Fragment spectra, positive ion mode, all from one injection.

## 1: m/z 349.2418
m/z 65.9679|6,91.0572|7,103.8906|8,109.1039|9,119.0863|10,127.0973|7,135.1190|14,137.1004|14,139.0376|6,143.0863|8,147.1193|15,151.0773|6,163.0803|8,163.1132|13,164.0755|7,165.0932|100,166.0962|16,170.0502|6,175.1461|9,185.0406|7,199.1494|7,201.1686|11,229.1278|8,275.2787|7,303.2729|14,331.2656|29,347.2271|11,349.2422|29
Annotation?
Fragments with one fitting formula: 143.0863 C11H11+, 119.0863 C9H11+. RT = 9.0 min

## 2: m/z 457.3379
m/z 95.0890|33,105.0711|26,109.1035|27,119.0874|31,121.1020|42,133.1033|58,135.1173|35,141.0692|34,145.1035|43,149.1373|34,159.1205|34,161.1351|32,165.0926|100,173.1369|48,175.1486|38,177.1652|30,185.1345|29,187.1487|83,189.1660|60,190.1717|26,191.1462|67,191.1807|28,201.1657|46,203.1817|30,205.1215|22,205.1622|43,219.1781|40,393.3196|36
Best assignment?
Mass differences fit CH2O2 + H2O to 393.3196. Fragments with one fitting formula: 141.0692 C11H9+, 135.1173 C10H15+, 121.1020 C9H13+. RT = 9.1 min

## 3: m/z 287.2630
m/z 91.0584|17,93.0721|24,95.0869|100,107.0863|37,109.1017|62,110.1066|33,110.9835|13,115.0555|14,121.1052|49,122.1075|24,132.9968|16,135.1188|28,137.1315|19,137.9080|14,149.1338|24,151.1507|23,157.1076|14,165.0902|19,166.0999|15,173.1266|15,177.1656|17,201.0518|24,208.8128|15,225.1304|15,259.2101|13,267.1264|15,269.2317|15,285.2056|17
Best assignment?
Unknown. RT = 9.1 min

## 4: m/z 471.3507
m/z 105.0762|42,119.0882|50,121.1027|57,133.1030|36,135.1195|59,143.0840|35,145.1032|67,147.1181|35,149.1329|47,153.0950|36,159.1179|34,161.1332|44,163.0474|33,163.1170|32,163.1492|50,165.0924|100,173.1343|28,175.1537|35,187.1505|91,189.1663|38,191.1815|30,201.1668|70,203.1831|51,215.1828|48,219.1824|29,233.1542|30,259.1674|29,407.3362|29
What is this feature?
Mass differences fit CH2O2 + H2O to 407.3362. Fragments with one fitting formula: 161.1332 C12H17+, 149.1329 C11H17+. RT = 9.1 min

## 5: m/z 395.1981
m/z 95.0491|18 (C6H7O+),99.0275|14,99.0478|30,105.0730|14,107.0860|20 (C8H11+),121.0996|19 (C9H13+),127.0757|16 (C7H11O2+),133.1055|21,135.1159|14 (C10H15+),141.0557|19,141.0887|15,155.0735|100,159.1169|19 (C12H15+),165.0942|14,171.1179|18 (C13H15+),173.0833|37,199.1182|15,201.1288|19,215.1764|15,223.0855|17 (C14H11N2O+),232.0823|15,234.1784|15,240.1353|15,272.1302|37,311.1869|18,357.2344|14,357.3096|14,359.2800|14
Which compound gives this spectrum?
Best ion formula, uncertain: C23H27N2O4+. This scan alone may not settle the call. (p = 0.63). RT = 9.2 min

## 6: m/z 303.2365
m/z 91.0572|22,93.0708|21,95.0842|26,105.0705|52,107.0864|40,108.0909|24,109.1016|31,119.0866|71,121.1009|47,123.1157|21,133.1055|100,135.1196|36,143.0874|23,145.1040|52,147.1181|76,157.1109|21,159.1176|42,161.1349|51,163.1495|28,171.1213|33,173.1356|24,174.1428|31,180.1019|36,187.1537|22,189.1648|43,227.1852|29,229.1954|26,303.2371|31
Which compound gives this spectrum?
Fragments with one fitting formula: 93.0708 C7H9+. RT = 9.3 min

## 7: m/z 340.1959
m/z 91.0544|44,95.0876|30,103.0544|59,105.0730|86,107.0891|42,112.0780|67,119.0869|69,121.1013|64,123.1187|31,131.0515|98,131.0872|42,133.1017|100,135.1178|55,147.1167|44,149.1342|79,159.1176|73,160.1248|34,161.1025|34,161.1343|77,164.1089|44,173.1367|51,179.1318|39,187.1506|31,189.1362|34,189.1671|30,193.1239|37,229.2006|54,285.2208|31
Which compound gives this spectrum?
Candidate ion formulas, none certain: C18H30NO3S+ 0.09. Fragments with one fitting formula: 159.1176 C12H15+, 147.1167 C11H15+, 135.1178 C10H15+, 133.1017 C10H13+, 121.1013 C9H13+, 103.0544 C8H7+, 91.0544 C7H7+. Possible markers: 91.0544 (benzyl or tropylium). RT = 9.3 min

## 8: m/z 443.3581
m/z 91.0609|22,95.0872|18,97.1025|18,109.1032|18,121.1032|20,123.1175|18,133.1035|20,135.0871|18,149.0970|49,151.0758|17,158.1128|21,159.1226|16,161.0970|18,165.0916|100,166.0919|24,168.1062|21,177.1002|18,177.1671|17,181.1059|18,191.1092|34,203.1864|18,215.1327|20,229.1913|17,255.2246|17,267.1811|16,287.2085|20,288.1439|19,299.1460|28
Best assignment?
Fragments with one fitting formula: 159.1226 C6H15N4O+, 149.0970 C10H13O+, 123.1175 C9H15+. RT = 9.4 min

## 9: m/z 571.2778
m/z 112.0771|23,135.0434|20 (C8H7O2+),147.1180|23,155.0706|91 (C8H11O3+),163.1493|21,166.0857|39 (C9H12NO2+),192.1040|56,193.1081|23,201.0554|44 (C12H9O3+),205.1087|20,225.0580|20,249.1782|20 (C11H25N2O4+),251.0766|40,255.0694|36,279.1596|20 (C16H23O4+),284.1219|19,294.2498|22,310.1508|34,338.1460|27,373.1071|63 (C23H17O5+),375.1215|21 (C23H19O5+),401.1089|43 (C23H17N2O5+),409.1824|20,458.2030|33,486.1960|100,487.1967|46,555.3447|21,568.2699|35
Identity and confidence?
C34H39N2O6+; most likely C34H38N2O6 as [M+H]+. No structure assigned. Likely class: Benzodioxoles. This scan alone may not settle the call. (p = 0.86). RT = 9.6 min.
Structure candidates for C34H38N2O6 [M+H]+, most likely first: O=C(C1C=CC(c2ccc3c(c2)OCO3)C(C=Cc2ccc3c(c2)OCO3)C1C(=O)N1CCCCC1)N1CCCCC1, p=0.23; O=C(C1C=CC(c2ccc3c(c2)OCO3)C(C(=O)N2CCCCC2)C1C=Cc1ccc2c(c1)OCO2)N1CCCCC1, p=0.10; Pipercyclobutanamide A(rel), O=C(C=CC1C(C=Cc2ccc3c(c2)OCO3)C(C(=O)N2CCCCC2)C1c1ccc2c(c1)OCO2)N1CCCCC1, p=0.04; O=C(C=CC1C(c2ccc3c(c2)OCO3)C=CC(C(=O)N2CCCCC2)C1c1ccc2c(c1)OCO2)N1CCCCC1, p=0.04; something else, p=0.59

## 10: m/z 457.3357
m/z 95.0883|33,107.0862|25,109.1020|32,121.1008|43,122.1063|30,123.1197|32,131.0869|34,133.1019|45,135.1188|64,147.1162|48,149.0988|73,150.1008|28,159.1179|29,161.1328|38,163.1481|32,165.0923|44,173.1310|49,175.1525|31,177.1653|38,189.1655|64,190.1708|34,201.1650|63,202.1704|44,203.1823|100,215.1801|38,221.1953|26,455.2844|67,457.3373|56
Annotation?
Best ion formula, uncertain: C23H45N4O5+. This spectrum alone may not be enough to confirm it. RT = 9.6 min

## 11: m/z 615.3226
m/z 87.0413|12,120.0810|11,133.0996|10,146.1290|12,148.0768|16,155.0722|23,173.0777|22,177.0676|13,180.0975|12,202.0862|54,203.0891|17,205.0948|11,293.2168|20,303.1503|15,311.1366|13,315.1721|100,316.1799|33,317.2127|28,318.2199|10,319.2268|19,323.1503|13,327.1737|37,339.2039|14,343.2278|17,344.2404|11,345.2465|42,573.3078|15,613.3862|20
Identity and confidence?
Mass differences fit C2H2O to 573.3078. Fragments with one fitting formula: 146.1290 C6H16N3O+, 120.0810 C8H10N+. RT = 9.6 min

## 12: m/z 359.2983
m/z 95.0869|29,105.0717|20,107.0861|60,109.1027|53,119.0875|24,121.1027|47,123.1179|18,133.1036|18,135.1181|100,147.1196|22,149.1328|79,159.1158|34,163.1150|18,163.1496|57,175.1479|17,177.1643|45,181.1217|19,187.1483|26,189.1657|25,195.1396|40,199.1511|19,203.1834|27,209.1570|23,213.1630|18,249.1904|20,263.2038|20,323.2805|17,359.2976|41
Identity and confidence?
Fragments with one fitting formula: 149.1328 C11H17+, 123.1179 C9H15+, 107.0861 C8H11+. RT = 9.8 min

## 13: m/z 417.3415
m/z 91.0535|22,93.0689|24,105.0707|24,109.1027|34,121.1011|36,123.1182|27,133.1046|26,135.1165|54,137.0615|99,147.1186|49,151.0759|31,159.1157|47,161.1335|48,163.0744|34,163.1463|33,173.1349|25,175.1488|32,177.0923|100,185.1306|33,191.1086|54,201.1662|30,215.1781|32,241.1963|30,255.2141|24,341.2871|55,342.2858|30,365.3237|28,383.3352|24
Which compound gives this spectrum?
Fragments with one fitting formula: 135.1165 C10H15+, 121.1011 C9H13+, 105.0707 C8H9+. RT = 9.8 min

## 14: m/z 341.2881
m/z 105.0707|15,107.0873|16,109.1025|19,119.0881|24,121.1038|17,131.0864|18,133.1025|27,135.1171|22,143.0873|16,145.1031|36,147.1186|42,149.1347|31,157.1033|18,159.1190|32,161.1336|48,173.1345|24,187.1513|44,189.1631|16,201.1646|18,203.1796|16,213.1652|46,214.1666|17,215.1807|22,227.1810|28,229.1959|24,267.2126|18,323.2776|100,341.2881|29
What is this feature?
Mass differences fit H2O to 323.2776. Fragments with one fitting formula: 135.1171 C10H15+, 131.0864 C10H11+, 105.0707 C8H9+. RT = 9.8 min

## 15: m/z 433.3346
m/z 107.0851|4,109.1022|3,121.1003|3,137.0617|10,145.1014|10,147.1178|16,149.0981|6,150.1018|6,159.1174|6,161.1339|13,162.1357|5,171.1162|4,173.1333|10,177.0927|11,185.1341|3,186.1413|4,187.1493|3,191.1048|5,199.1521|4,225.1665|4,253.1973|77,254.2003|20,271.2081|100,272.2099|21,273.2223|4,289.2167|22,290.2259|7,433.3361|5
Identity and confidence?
Ion formula C27H45O4+; adduct and structure open. This scan alone may not settle the call. RT = 9.9 min

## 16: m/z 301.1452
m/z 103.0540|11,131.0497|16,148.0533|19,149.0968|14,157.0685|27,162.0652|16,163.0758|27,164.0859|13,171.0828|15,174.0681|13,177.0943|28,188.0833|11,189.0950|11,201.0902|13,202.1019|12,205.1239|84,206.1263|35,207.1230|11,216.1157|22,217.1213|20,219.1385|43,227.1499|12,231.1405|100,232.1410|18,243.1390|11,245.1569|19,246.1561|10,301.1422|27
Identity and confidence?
Best ion formula, uncertain: C18H21O4+. This scan alone may not settle the call. RT = 10.0 min

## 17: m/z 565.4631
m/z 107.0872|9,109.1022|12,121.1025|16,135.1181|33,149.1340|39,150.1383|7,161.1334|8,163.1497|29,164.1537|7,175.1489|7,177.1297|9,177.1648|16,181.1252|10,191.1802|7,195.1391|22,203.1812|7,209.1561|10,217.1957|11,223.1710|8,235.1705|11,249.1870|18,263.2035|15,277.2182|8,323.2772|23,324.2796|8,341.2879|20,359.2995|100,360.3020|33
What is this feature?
Fragments with one fitting formula: 109.1022 C8H13+. RT = 10.0 min

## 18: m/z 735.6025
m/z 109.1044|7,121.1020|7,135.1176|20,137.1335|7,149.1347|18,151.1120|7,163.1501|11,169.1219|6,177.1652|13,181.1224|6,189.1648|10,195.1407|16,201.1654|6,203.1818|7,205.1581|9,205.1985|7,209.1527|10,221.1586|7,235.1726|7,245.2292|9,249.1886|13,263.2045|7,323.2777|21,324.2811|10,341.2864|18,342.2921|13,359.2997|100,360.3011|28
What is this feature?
Fragments with one fitting formula: 137.1335 C10H17+, 135.1176 C10H15+, 121.1020 C9H13+. RT = 10.0 min

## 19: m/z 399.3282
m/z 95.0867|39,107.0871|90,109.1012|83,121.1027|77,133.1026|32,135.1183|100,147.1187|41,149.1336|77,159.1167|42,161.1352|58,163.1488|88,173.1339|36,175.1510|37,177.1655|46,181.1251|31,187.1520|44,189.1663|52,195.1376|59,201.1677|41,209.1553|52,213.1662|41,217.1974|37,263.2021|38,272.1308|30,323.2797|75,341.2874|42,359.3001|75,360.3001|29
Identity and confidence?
Best ion formula, uncertain: C27H43O2+. This scan alone may not settle the call. Much of the strong signal is not assigned to this ion. RT = 10.1 min

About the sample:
Organisms in the study include: Homo sapiens, Rattus norvegicus
Mass spectrometer: maXis
Preparation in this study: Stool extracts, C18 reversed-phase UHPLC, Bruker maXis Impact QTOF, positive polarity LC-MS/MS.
Material: stool
Method: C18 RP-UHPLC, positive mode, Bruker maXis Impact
Data set: Global Stool Dataset - C18-LC-MS/MS Positive polarity
MassIVE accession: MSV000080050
